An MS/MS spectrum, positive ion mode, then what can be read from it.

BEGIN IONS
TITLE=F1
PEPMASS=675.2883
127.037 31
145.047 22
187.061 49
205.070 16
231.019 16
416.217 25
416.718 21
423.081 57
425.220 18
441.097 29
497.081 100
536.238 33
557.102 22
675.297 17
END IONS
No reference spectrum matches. Formula: undetermined. Retention 4.2 min.

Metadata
Species: Acinonyx jubatus
Acquired on: maXis
Material: feces
Extract: 50% methanol
Treatment: beef-only diet
Method: C18 UHPLC, maXis Q-TOF, positive mode
Study: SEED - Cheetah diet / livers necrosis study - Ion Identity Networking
Tags: cheetah, liver, diet, food, fecal
